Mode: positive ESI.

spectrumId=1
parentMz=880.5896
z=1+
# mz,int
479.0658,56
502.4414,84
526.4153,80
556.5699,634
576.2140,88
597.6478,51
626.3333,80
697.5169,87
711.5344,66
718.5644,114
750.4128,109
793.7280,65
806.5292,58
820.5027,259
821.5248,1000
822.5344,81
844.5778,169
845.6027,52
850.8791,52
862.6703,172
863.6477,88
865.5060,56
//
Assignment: Tentative composition C45H87NO13P+. A better scan would help confirm this. Observed at 1036 s.

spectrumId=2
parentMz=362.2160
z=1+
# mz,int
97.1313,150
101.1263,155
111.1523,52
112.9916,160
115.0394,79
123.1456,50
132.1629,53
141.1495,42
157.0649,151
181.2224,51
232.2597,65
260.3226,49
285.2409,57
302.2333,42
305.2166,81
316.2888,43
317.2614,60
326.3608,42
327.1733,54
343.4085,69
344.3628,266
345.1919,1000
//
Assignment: The ion is C17H32NO7+. A better scan would help confirm this. Observed at 1005 s.

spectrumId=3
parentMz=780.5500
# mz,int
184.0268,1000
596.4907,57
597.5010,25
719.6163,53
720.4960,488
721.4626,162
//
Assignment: Tentative composition C44H79NO8P+. A better scan would help confirm this. Observed at 1058 s.

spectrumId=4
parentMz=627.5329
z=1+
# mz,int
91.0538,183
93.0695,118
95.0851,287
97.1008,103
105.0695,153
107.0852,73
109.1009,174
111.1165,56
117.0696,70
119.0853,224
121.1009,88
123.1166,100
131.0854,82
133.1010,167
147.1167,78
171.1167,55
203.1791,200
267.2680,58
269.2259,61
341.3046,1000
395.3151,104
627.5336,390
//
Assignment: Peaks explained: 341.3046 C21H41O3+, 95.0851 C7H11+. Tentative composition C41H71O4+. Observed at 1013 s.

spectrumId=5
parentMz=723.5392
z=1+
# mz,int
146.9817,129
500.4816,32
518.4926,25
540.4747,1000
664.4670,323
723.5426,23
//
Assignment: Fragment formulas: 664.4670 C36H68NNaO6P+, 146.9817 C2H5NaO4P+. A weak lead: SM 34:2;O2, C39H77N2O6P, [M+Na]+. Estimated probability 0.54. Observed at 993 s.

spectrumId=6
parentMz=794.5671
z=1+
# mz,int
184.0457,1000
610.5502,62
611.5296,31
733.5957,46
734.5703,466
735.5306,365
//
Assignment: Tentative composition C45H81NO8P+. A better scan would help confirm this. Observed at 1090 s.

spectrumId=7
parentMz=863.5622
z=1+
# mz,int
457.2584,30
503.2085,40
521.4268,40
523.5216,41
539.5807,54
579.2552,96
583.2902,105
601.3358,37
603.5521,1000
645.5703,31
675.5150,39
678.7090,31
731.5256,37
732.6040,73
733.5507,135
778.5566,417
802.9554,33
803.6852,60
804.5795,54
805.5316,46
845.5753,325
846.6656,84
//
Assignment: Likely formula C45H83O13P ([M+H]+, ion C45H84O13P+). A better scan would help confirm this. Estimated probability 0.71. Observed at 1036 s.

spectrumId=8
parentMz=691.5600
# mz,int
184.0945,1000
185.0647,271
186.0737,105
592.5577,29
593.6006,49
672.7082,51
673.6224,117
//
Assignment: Likely inorganic or metal-containing ion. A better scan would help confirm this. Estimated probability 0.62. Observed at 1030 s.

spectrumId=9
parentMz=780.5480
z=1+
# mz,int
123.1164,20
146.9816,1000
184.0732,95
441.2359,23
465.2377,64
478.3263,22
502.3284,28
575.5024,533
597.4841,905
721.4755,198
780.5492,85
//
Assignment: Main product ions: 721.4755 C39H71NaO8P+, 575.5024 C37H67O4+, 465.2377 C23H39NaO6P+, 146.9816 C2H5NaO4P+. Likely formula C42H80NO8P ([M+Na]+, ion C42H80NNaO8P+). Likely class: Glycerophospholipids. Estimated probability 0.83. Observed at 1149 s.

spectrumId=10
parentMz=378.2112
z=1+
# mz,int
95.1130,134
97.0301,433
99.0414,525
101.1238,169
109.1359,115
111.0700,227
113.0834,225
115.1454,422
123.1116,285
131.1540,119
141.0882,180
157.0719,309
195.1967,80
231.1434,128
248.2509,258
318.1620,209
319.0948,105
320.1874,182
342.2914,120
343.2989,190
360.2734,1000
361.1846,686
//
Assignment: Losses from the precursor: NH3 to 361.1846. Low-mass fragments fit 131.1540 C7H19N2+. Observed at 1083 s.

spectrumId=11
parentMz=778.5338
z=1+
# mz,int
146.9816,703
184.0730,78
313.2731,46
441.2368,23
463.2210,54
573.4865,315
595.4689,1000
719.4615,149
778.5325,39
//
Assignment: Assigned ions: 719.4615 C39H69NaO8P+, 463.2210 C23H37NaO6P+, 146.9816 C2H5NaO4P+. Tentative composition C42H78NNaO8P+. Likely class: Glycerophospholipids. Estimated probability 0.51. Observed at 1080 s.

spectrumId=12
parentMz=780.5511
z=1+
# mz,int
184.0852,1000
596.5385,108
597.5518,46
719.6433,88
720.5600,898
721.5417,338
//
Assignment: Likely formula C44H78NO8P ([M+H]+, ion C44H79NO8P+). Likely class: Glycerophospholipids. Estimated probability 0.88. Observed at 1029 s.

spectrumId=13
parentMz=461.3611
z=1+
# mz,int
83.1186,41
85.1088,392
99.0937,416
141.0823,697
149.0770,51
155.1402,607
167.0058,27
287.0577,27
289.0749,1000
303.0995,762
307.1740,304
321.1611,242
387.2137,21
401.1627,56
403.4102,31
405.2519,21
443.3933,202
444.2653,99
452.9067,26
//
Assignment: The ion is C29H49O4+. A better scan would help confirm this. Much of the strong signal is not assigned to this ion. Observed at 998 s.

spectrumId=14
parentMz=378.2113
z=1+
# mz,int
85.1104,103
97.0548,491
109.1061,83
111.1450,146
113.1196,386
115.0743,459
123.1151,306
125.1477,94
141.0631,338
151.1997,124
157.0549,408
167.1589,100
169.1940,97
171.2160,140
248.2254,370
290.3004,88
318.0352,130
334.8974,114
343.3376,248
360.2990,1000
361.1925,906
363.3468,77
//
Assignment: Low-mass fragments fit 169.1940 C12H25+. Observed at 1025 s.

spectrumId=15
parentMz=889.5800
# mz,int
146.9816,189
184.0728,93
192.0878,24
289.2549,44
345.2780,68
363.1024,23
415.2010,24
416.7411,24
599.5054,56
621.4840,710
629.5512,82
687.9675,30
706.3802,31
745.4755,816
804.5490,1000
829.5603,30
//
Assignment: A weak lead: PI 38:3, C47H85O13P, [M+H]+. A better scan would help confirm this. Estimated probability 0.70. Observed at 1071 s.

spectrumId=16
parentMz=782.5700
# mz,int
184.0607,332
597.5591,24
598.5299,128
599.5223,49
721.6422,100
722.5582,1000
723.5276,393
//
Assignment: Main product ions: 723.5276 C42H76O7P+, 598.5299 C36H73NO3P+, 184.0607 C8H10NO4+. Probably PC 36:4, C44H80NO8P, as [M+H]+. Estimated probability 0.81. Observed at 1151 s.

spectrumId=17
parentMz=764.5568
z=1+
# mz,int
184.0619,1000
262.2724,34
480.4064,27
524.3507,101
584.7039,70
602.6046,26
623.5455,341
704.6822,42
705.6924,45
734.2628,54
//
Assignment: Tentative composition C44H79NO7P+. A better scan would help confirm this. Observed at 1108 s.

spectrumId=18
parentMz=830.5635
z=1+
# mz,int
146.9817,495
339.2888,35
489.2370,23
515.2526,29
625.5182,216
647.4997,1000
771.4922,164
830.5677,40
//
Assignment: Likely formula C46H82NO8P ([M+Na]+, ion C46H82NNaO8P+). Likely class: Glycerophospholipids. Estimated probability 0.78. Observed at 1135 s.

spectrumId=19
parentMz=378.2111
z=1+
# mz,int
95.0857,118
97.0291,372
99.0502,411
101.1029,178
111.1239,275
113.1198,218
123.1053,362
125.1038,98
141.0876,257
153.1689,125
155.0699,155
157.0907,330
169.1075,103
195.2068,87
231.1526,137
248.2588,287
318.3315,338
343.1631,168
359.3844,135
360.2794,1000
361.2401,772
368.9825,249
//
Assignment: Low-mass fragments fit 169.1075 C7H13N4O+, 155.0699 C8H11O3+, 95.0857 C7H11+. Observed at 984 s.

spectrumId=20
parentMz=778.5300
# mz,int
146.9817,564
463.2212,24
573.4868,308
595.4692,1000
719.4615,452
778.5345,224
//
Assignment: Fragment formulas: 719.4615 C39H69NaO8P+, 573.4868 C37H65O4+, 146.9817 C2H5NaO4P+. Tentative composition C42H78NNaO8P+. Likely class: Glycerophospholipids. Estimated probability 0.51. Observed at 1055 s.

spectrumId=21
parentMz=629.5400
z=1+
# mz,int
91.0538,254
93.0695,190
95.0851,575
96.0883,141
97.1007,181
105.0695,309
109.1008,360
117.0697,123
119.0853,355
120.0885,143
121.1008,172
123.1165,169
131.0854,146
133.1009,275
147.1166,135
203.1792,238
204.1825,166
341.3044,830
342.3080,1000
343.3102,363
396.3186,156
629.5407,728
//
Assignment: Tentative composition C41H71O4+. What was isolated is the M+2 isotope of that ion. Estimated probability 0.84. Observed at 1021 s.

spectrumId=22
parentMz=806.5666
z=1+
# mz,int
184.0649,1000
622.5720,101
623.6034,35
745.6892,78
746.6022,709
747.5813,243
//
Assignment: Tentative composition C46H81NO8P+. Observed at 1054 s.

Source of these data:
Sample origin: Homo sapiens
Mass spectrometer: LTQ Velos ETD
Method: LC-MS/MS lipidomics, positive mode
Material: blood plasma
Dataset: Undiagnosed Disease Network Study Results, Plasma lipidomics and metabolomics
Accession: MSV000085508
